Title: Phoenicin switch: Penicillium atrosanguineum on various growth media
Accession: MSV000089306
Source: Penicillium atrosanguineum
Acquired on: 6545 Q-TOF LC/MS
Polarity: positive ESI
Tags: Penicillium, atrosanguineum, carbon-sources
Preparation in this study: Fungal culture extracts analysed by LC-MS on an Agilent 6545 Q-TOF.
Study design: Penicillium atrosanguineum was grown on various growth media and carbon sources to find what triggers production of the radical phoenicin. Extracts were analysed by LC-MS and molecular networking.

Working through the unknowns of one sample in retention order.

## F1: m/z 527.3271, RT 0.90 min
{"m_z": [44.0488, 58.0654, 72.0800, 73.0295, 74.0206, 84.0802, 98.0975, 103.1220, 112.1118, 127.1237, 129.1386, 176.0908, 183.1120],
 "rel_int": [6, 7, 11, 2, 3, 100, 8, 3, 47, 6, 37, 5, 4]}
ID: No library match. No confident formula. Fragments with one fitting formula: 129.1386 C7H17N2+, 112.1118 C7H14N+, 84.0802 C5H10N+, 72.0800 C4H10N+, 58.0654 C3H8N+. Possible markers: 84.0802 (lysine or pipecolate immonium).

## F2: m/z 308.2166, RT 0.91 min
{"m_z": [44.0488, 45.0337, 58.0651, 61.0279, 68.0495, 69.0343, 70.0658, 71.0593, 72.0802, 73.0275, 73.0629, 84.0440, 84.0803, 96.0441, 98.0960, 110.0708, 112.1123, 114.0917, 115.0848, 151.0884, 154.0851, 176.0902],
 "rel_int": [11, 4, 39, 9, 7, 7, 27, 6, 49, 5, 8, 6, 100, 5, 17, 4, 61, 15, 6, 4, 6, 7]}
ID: C13H30N3O5+; most likely C13H29N3O5 as [M+H]+. No structure assigned. Likely class: Organooxygen compounds. This scan alone may not settle the call.

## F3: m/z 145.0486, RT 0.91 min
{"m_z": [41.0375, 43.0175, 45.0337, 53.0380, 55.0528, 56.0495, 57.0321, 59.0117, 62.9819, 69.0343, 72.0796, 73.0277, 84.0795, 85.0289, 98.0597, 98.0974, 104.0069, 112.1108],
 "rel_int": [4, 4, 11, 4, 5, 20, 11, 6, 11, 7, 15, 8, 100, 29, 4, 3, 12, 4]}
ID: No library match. No confident formula. Neutral losses: C2H4O2 to 85.0289. Fragments with one fitting formula: 85.0289 C4H5O2+, 73.0277 C3H5O2+, 69.0343 C4H5O+, 45.0337 C2H5O+.

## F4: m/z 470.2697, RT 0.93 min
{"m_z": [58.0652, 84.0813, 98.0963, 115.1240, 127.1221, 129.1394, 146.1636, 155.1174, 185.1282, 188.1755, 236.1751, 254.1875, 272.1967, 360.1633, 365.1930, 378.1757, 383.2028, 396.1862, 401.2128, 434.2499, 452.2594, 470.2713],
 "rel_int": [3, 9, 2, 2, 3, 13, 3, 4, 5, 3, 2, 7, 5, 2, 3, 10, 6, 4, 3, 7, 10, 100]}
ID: Assigned ions: 452.2594 C19H38N3O9+, 378.1757 C16H28NO9+, 129.1394 C7H17N2+, 84.0813 C5H10N+. C19H40N3O10+; most likely C19H39N3O10 as [M+H]+. No structure assigned.
Possible structures for C19H39N3O10 [M+H]+ (probability): O=C(CNCCCCNCCCNCC(=O)C(O)C(O)C(O)CO)C(O)C(O)C(O)CO: 0.50; not listed: 0.50

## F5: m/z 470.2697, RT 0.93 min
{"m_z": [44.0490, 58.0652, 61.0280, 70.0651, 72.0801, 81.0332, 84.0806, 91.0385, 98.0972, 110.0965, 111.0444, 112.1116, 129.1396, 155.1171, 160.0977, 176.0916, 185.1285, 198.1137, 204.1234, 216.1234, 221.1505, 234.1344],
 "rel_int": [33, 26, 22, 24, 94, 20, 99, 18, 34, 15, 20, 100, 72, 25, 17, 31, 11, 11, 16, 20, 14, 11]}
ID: C19H40N3O10+; most likely C19H39N3O10 as [M+H]+. No structure assigned. This scan alone may not settle the call.
Possible structures for C19H39N3O10 [M+H]+ (probability): O=C(CNCCCCNCCCNCC(=O)C(O)C(O)C(O)CO)C(O)C(O)C(O)CO: 0.32; not listed: 0.68

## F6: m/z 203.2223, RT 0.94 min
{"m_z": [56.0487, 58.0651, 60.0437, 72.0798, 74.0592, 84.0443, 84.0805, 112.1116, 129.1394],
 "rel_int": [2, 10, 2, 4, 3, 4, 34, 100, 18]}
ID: Ion formula C10H27N4+; adduct and structure open. Much of the strong signal is not assigned to this ion.

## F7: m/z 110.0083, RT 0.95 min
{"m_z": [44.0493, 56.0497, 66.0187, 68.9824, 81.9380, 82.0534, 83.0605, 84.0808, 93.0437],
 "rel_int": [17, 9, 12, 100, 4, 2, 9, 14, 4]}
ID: Reads as inorganic or metal-containing ion. This scan alone may not settle the call.

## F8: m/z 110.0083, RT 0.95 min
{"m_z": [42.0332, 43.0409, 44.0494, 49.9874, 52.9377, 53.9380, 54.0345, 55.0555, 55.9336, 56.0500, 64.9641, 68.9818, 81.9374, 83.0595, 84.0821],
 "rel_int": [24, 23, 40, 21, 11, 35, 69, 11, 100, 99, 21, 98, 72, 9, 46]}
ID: Reads as inorganic or metal-containing ion. This scan alone may not settle the call.

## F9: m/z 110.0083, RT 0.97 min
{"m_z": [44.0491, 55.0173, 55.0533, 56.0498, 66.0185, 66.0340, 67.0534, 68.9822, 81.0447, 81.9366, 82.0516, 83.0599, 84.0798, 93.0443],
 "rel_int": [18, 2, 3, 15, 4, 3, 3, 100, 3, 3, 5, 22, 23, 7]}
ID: Reads as inorganic or metal-containing ion. This scan alone may not settle the call.

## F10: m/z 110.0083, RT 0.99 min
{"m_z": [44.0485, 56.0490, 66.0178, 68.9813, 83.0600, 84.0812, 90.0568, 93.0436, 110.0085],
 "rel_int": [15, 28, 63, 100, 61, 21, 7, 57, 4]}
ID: Reads as inorganic or metal-containing ion. This scan alone may not settle the call.

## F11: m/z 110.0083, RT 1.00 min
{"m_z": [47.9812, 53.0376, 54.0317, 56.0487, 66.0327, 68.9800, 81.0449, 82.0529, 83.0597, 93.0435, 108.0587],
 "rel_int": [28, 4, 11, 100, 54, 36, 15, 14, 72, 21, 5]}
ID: Reads as inorganic or metal-containing ion. This scan alone may not settle the call.

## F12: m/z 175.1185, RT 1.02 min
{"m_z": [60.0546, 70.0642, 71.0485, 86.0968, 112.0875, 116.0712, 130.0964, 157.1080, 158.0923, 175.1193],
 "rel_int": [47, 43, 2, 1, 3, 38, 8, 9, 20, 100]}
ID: Tentatively Arginine, NC(N)=NCCCC(N)C(=O)O (C6H14N4O2, [M+H]+). Likely class: Carboxylic acids and derivatives.
Possible structures for C6H14N4O2 [M+H]+ (probability): Arginine, NC(N)=NCCCC(N)C(=O)O: 0.69; not listed: 0.31

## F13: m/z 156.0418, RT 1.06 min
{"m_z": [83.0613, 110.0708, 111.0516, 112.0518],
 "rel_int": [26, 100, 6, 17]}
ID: Ion formula C3H11NO4P+; adduct and structure open. This scan alone may not settle the call. Much of the strong signal is not assigned to this ion.

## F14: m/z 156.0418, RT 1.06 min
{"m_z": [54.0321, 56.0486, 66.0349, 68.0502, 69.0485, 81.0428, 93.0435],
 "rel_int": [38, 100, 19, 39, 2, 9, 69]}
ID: Tentative composition C3H11NO4P+. This scan alone may not settle the call.

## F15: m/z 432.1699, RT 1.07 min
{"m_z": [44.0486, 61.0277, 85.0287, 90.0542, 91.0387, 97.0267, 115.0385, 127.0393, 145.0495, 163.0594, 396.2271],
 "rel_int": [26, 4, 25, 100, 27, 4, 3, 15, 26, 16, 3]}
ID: Assigned ions: 145.0495 C6H9O4+, 91.0387 C3H7O3+, 85.0287 C4H5O2+. Tentative composition C15H30NO13+.

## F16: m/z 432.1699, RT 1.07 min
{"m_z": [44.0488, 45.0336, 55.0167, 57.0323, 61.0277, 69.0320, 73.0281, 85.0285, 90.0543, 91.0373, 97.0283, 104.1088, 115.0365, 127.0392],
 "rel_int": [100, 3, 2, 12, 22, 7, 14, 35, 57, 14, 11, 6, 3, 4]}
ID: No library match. Candidate ion formulas, none certain: C28H22N3O2+, score 0.57. Top candidate: [M+H]+ of C28H21N3O2. Fragments with one fitting formula: 90.0543 C3H8NO2+, 85.0285 C4H5O2+, 73.0281 C3H5O2+, 61.0277 C2H5O2+, 44.0488 C2H6N+.

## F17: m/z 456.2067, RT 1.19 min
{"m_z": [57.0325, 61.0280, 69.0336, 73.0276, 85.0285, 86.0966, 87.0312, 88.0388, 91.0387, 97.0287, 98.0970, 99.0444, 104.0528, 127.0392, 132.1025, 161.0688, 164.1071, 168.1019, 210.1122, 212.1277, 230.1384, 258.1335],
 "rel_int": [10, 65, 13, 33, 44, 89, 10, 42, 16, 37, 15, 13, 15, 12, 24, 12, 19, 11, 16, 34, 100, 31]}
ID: C18H34NO12+; most likely C18H33NO12 as [M+H]+. No structure assigned.
Possible structures for C18H33NO12 [M+H]+ (probability): CC(C)CC(NCC1(O)OC(CO)C(OC2OC(CO)C(O)C(O)C2O)C1O)C(=O)O: 0.07; CC(C)CC(NCC1(O)OCC(O)C(OC2OC(CO)C(O)C(O)C2O)C1O)C(=O)O: 0.05; not listed: 0.88

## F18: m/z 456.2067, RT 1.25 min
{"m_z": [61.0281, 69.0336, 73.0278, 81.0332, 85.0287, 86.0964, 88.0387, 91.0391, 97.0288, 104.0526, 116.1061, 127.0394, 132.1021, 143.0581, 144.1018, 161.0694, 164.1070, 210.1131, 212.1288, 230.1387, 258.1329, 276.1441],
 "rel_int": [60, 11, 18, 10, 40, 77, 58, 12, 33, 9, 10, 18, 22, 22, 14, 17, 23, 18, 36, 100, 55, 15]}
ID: C18H34NO12+; most likely C18H33NO12 as [M+H]+. No structure assigned.
Possible structures for C18H33NO12 [M+H]+ (probability): CC(C)CC(NCC1(O)OC(CO)C(OC2OC(CO)C(O)C(O)C2O)C1O)C(=O)O: 0.07; CC(C)CC(NCC1(O)OCC(O)C(OC2OC(CO)C(O)C(O)C2O)C1O)C(=O)O: 0.05; not listed: 0.88

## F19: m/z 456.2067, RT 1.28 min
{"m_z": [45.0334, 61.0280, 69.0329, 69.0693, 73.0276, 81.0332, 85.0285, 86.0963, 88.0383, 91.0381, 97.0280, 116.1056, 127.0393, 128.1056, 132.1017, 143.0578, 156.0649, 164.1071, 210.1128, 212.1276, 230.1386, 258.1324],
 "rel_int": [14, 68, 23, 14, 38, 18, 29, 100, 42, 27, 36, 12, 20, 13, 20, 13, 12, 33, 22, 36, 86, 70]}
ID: C18H34NO12+; most likely C18H33NO12 as [M+H]+. No structure assigned.
Possible structures for C18H33NO12 [M+H]+ (probability): CC(C)CC(NCC1(O)OC(CO)C(OC2OC(CO)C(O)C(O)C2O)C1O)C(=O)O: 0.07; CC(C)CC(NCC1(O)OCC(O)C(OC2OC(CO)C(O)C(O)C2O)C1O)C(=O)O: 0.05; not listed: 0.88

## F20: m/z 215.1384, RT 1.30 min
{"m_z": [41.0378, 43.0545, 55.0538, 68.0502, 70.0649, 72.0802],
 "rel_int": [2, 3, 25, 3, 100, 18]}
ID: Peaks explained: 72.0802 C4H10N+, 70.0649 C4H8N+, 55.0538 C4H7+. Likely H-Pro-Val-OH, CC(C)C(NC(=O)C1CCCN1)C(=O)O or a close isomer (C10H18N2O3, [M+H]+). Likely class: Carboxylic acids and derivatives.
Possible structures for C10H18N2O3 [M+H]+ (probability): H-Pro-Val-OH, CC(C)C(NC(=O)C1CCCN1)C(=O)O: 0.74; not listed: 0.26

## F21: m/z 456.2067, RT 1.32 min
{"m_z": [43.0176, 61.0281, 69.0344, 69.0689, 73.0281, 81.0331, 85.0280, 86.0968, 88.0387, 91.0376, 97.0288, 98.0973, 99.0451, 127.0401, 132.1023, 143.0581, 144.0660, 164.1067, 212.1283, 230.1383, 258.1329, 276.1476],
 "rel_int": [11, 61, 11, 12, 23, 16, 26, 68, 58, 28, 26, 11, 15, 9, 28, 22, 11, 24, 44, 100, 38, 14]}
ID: Fragments: 230.1383 C11H20NO4+, 86.0968 C5H12N+. C18H34NO12+; most likely C18H33NO12 as [M+H]+. No structure assigned.
Possible structures for C18H33NO12 [M+H]+ (probability): CC(C)CC(NCC1(O)OC(CO)C(OC2OC(CO)C(O)C(O)C2O)C1O)C(=O)O: 0.07; CC(C)CC(NCC1(O)OCC(O)C(OC2OC(CO)C(O)C(O)C2O)C1O)C(=O)O: 0.05; not listed: 0.88

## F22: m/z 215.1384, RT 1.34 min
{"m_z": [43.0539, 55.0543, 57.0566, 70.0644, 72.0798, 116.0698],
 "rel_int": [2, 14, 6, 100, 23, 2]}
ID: Fragments: 72.0798 C4H10N+, 70.0644 C4H8N+. Likely H-Pro-Val-OH, CC(C)C(NC(=O)C1CCCN1)C(=O)O or a close isomer (C10H18N2O3, [M+H]+). Likely class: Carboxylic acids and derivatives.
Possible structures for C10H18N2O3 [M+H]+ (probability): H-Pro-Val-OH, CC(C)C(NC(=O)C1CCCN1)C(=O)O: 0.75; not listed: 0.25
